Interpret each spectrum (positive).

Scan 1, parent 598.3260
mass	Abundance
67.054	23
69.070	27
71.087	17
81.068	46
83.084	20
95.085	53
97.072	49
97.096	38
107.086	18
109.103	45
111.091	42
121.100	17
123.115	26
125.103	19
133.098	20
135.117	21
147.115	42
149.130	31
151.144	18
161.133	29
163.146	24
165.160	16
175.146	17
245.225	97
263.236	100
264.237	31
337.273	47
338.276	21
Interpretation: A weak lead: SQMG 18:2, C27H48O11S, [M+NH4]+. A better scan would help confirm this. Confidence 0.53. Retention time: 42.9 min.
Peak assignments: m/z 67.054 C5H7+; m/z 69.070 C5H9+; m/z 83.084 C6H11+; m/z 95.085 C7H11+; m/z 107.086 C8H11+; m/z 121.100 C9H13+; m/z 123.115 C9H15+; m/z 135.117 C10H15+; m/z 147.115 C11H15+; m/z 245.225 C18H29+; m/z 263.236 C18H31O+; m/z 337.273 C21H37O3+

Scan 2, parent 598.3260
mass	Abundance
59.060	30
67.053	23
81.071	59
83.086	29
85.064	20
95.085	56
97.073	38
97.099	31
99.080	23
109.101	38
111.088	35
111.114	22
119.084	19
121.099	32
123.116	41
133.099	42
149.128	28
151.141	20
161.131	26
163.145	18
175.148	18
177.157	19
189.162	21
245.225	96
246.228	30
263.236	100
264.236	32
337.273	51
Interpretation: A weak lead: SQMG 18:2, C27H48O11S, [M+NH4]+. Confidence 0.55. Retention time: 42.8 min.
Peak assignments: m/z 67.053 C5H7+; m/z 85.064 C5H9O+; m/z 95.085 C7H11+; m/z 99.080 C6H11O+; m/z 109.101 C8H13+; m/z 119.084 C9H11+; m/z 121.099 C9H13+; m/z 123.116 C9H15+; m/z 161.131 C12H17+; m/z 175.148 C13H19+; m/z 189.162 C14H21+; m/z 245.225 C18H29+; m/z 263.236 C18H31O+; m/z 337.273 C21H37O3+

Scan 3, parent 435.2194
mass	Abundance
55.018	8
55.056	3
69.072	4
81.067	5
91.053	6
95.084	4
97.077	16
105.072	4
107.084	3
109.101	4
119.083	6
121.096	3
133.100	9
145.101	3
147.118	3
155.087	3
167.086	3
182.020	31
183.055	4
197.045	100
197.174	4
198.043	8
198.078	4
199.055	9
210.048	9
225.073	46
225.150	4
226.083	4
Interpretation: Small ions: 97.077 C5H9N2+, 55.018 C3H3O+. No confident formula. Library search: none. Retention time: 43.1 min.

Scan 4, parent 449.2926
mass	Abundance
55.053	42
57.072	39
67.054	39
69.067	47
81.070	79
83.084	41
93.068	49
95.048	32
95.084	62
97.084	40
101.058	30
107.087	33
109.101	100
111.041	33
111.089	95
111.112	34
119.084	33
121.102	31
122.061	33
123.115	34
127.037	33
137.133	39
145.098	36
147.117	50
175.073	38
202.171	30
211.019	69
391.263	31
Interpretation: Small ions: 147.117 C11H15+, 137.133 C10H17+, 122.061 C7H8NO+, 121.102 C9H13+, 109.101 C8H13+, 83.084 C6H11+, 81.070 C6H9+, 67.054 C5H7+, 55.053 C4H7+. No confident formula. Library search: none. Retention time: 43.2 min.

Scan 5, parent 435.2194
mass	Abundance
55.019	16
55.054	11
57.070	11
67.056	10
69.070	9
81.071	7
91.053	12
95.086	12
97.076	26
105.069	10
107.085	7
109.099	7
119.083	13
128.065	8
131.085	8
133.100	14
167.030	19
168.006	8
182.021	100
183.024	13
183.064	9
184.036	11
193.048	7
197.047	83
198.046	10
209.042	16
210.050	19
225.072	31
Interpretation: Small ions: 133.100 C10H13+, 131.085 C10H11+, 107.085 C8H11+, 105.069 C8H9+, 97.076 C5H9N2+, 95.086 C7H11+, 81.071 C6H9+, 69.070 C5H9+, 57.070 C4H9+, 55.054 C4H7+, 55.019 C3H3O+. No confident formula. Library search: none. Retention time: 43.1 min.

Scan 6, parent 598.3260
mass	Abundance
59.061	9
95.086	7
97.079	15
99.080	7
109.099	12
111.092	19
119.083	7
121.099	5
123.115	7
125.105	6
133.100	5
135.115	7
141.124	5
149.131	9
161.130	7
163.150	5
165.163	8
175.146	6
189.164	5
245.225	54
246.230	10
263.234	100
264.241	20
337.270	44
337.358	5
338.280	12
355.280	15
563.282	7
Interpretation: A weak lead: SQMG 18:2, C27H48O11S, [M+NH4]+. A better scan would help confirm this. Confidence 0.53. Retention time: 42.8 min.
Peak assignments: m/z 95.086 C7H11+; m/z 99.080 C6H11O+; m/z 109.099 C8H13+; m/z 123.115 C9H15+; m/z 133.100 C10H13+; m/z 149.131 C11H17+; m/z 161.130 C12H17+; m/z 165.163 C12H21+; m/z 189.164 C14H21+; m/z 245.225 C18H29+; m/z 263.234 C18H31O+; m/z 337.270 C21H37O3+; m/z 355.280 C21H39O4+; m/z 563.282 C27H47O10S+ loss of H2O + NH3

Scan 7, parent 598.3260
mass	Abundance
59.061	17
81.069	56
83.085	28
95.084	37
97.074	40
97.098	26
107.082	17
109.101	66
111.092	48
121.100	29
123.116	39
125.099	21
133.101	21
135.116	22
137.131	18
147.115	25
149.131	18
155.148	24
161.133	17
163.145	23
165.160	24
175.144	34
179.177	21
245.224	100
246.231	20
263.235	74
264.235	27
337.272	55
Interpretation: A weak lead: SQMG 18:2, C27H48O11S, [M+NH4]+. Confidence 0.55. Retention time: 42.8 min.
Peak assignments: m/z 81.069 C6H9+; m/z 83.085 C6H11+; m/z 95.084 C7H11+; m/z 109.101 C8H13+; m/z 121.100 C9H13+; m/z 123.116 C9H15+; m/z 133.101 C10H13+; m/z 135.116 C10H15+; m/z 137.131 C10H17+; m/z 147.115 C11H15+; m/z 149.131 C11H17+; m/z 161.133 C12H17+; m/z 179.177 C13H23+; m/z 245.224 C18H29+; m/z 263.235 C18H31O+; m/z 337.272 C21H37O3+

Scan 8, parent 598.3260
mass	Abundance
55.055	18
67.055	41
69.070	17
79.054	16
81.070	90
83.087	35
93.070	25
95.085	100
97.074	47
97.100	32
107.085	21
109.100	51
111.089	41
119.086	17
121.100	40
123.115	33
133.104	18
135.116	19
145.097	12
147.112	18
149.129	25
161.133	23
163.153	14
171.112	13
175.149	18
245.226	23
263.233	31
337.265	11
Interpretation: A weak lead: SQMG 18:2, C27H48O11S, [M+NH4]+. A better scan would help confirm this. Confidence 0.53. Retention time: 42.8 min.
Peak assignments: m/z 55.055 C4H7+; m/z 67.055 C5H7+; m/z 69.070 C5H9+; m/z 79.054 C6H7+; m/z 81.070 C6H9+; m/z 93.070 C7H9+; m/z 95.085 C7H11+; m/z 97.100 C7H13+; m/z 107.085 C8H11+; m/z 109.100 C8H13+; m/z 119.086 C9H11+; m/z 121.100 C9H13+; m/z 133.104 C7H17S+; m/z 135.116 C10H15+; m/z 175.149 C10H23S+; m/z 245.226 C18H29+

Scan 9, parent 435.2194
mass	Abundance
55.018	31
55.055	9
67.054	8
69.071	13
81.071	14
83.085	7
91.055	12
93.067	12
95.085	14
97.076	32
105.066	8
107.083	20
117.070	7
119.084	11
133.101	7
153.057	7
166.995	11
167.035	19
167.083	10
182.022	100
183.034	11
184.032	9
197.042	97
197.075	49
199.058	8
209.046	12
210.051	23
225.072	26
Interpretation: Small ions: 133.101 C10H13+, 117.070 C9H9+, 97.076 C5H9N2+, 95.085 C7H11+, 83.085 C6H11+, 69.071 C5H9+, 67.054 C5H7+, 55.055 C4H7+, 55.018 C3H3O+. No confident formula. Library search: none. Retention time: 43.1 min.

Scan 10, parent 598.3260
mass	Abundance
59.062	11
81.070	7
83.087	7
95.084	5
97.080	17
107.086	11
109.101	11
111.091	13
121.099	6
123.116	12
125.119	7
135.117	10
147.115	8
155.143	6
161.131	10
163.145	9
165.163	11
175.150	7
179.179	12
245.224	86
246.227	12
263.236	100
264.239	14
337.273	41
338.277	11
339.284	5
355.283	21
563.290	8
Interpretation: A weak lead: SQMG 18:2, C27H48O11S, [M+NH4]+. A better scan would help confirm this. Confidence 0.53. Retention time: 42.9 min.
Peak assignments: m/z 81.070 C6H9+; m/z 95.084 C7H11+; m/z 107.086 C8H11+; m/z 109.101 C8H13+; m/z 121.099 C9H13+; m/z 123.116 C9H15+; m/z 147.115 C11H15+; m/z 155.143 C10H19O+; m/z 161.131 C12H17+; m/z 165.163 C12H21+; m/z 175.150 C10H23S+; m/z 179.179 C13H23+; m/z 245.224 C18H29+; m/z 263.236 C18H31O+; m/z 337.273 C21H37O3+; m/z 355.283 C21H39O4+; m/z 563.290 C27H47O10S+ loss of H2O + NH3

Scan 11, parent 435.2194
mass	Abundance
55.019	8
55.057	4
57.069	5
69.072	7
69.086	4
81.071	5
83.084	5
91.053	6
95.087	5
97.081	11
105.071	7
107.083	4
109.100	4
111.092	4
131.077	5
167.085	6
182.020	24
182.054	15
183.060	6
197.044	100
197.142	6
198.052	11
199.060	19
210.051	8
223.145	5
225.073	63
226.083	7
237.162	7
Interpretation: Small ions: 91.053 C7H7+, 57.069 C4H9+. No confident formula. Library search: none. Retention time: 43.1 min.

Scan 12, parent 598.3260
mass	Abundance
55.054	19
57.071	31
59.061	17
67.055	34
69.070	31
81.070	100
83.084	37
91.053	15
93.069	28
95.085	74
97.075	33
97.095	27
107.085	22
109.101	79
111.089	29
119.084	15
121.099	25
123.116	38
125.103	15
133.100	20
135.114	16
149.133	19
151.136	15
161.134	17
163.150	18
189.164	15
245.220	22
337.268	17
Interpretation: A weak lead: SQMG 18:2, C27H48O11S, [M+NH4]+. A better scan would help confirm this. Confidence 0.53. Retention time: 42.9 min.
Peak assignments: m/z 55.054 C4H7+; m/z 57.071 C4H9+; m/z 69.070 C5H9+; m/z 81.070 C6H9+; m/z 91.053 C7H7+; m/z 93.069 C7H9+; m/z 95.085 C7H11+; m/z 107.085 C8H11+; m/z 109.101 C8H13+; m/z 119.084 C9H11+; m/z 123.116 C9H15+; m/z 133.100 C10H13+; m/z 161.134 C9H21S+; m/z 189.164 C14H21+

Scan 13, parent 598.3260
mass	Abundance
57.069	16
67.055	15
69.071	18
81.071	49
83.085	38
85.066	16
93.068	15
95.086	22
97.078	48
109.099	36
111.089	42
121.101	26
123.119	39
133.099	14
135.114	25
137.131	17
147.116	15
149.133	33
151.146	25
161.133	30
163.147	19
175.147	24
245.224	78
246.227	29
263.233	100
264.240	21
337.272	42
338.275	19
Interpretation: The ion is C27H52NO11S+. A better scan would help confirm this. Retention time: 42.8 min.

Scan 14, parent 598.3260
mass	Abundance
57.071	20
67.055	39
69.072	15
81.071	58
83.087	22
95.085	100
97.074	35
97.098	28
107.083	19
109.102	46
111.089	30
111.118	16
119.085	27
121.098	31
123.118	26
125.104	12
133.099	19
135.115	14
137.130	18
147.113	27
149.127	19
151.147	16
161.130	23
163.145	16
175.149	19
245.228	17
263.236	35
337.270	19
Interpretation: A weak lead: SQMG 18:2, C27H48O11S, [M+NH4]+. A better scan would help confirm this. Confidence 0.53. Retention time: 42.9 min.
Peak assignments: m/z 67.055 C5H7+; m/z 81.071 C6H9+; m/z 95.085 C7H11+; m/z 109.102 C8H13+; m/z 119.085 C9H11+; m/z 133.099 C10H13+; m/z 135.115 C10H15+; m/z 151.147 C11H19+; m/z 175.149 C13H19+; m/z 245.228 C15H33S+; m/z 263.236 C18H31O+; m/z 337.270 C21H37O3+

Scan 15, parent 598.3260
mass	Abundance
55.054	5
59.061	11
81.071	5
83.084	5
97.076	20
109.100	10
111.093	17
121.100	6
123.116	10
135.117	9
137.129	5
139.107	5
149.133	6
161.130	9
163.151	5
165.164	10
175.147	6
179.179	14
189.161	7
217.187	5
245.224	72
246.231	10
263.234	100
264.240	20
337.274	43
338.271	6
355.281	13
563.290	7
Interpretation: A weak lead: SQMG 18:2, C27H48O11S, [M+NH4]+. A better scan would help confirm this. Confidence 0.53. Retention time: 42.8 min.
Peak assignments: m/z 55.054 C4H7+; m/z 83.084 C6H11+; m/z 109.100 C8H13+; m/z 121.100 C9H13+; m/z 123.116 C9H15+; m/z 135.117 C10H15+; m/z 165.164 C12H21+; m/z 175.147 C13H19+; m/z 179.179 C13H23+; m/z 189.161 C14H21+; m/z 245.224 C18H29+; m/z 263.234 C18H31O+; m/z 337.274 C21H37O3+; m/z 355.281 C21H39O4+; m/z 563.290 C27H47O10S+ loss of H2O + NH3

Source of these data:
Source: Sarcandra hainanensis
Acquired on: 6520B Q-TOF LC/MS
Preparation in this study: Plant extract analysed by UPLC-MS/MS on an Agilent 6520B Q-TOF in positive mode, with separate acquisitions for precursor ranges 200-400, 400-600 and 600-1000.
Material: plant extract
Dataset: UPLC-MS/MS data of Sarcandra hainanensis extract
MassIVE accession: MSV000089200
